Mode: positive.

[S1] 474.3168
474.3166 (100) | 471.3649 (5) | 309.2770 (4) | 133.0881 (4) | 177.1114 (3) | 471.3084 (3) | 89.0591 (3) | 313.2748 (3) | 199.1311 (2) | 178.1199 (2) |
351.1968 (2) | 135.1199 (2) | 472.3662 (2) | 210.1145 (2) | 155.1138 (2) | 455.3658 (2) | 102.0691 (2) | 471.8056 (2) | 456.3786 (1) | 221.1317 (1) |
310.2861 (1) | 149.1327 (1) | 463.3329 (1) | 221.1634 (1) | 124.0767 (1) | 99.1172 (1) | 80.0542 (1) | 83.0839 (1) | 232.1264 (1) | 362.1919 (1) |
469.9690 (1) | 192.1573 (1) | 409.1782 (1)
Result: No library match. No formula scored well. Small ions: 149.1327 C11H17+, 99.1172 C7H15+, 89.0591 C4H9O2+. Possible markers: 89.0591 (polyethylene glycol unit). Retention time: 7.6 min.

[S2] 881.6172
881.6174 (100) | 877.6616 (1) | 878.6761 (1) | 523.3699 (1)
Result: Ion formula probably C44H90NaO15+. Another ion of the same compound would help confirm this. Retention time: 7.6 min.

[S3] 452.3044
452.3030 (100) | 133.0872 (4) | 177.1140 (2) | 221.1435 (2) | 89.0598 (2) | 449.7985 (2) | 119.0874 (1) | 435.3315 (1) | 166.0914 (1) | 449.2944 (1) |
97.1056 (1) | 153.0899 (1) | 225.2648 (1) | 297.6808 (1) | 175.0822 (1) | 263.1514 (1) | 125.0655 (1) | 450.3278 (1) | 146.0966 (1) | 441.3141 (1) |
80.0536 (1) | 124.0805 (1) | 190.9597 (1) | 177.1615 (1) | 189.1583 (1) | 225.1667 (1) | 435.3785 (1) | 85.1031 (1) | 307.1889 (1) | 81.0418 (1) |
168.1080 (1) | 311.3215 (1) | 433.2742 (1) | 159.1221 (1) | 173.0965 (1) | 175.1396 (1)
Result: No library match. No formula scored well. Small ions: 146.0966 C10H12N+, 89.0598 C4H9O2+. Possible markers: 89.0598 (polyethylene glycol unit). Retention time: 7.6 min.

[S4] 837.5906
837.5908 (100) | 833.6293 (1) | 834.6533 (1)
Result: Ion formula probably C42H86NaO14+. Another ion of the same compound would help confirm this. Retention time: 7.6 min.

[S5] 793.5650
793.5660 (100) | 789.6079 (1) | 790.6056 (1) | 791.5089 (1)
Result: Ion formula probably C40H82NaO13+. Another ion of the same compound would help confirm this. Retention time: 7.6 min.

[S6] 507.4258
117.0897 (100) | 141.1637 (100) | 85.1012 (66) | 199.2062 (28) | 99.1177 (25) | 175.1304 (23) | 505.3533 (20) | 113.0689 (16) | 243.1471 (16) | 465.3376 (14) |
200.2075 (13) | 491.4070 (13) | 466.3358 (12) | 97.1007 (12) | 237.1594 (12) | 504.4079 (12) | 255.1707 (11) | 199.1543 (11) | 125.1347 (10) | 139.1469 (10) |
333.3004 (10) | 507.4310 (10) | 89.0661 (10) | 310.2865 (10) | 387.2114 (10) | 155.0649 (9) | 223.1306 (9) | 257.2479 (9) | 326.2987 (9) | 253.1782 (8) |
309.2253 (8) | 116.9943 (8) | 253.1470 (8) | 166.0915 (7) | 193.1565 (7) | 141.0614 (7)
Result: Ion formula probably C28H59O7+. This scan alone may not settle the call. Retention time: 7.6 min.

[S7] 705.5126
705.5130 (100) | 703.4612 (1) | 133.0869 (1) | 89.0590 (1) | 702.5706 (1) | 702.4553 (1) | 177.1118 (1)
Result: Ion formula probably C36H74NaO11+. Another ion of the same compound would help confirm this. Retention time: 7.7 min.

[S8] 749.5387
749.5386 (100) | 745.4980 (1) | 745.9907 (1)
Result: Ion formula probably C38H78NaO12+. Another ion of the same compound would help confirm this. Retention time: 7.7 min.
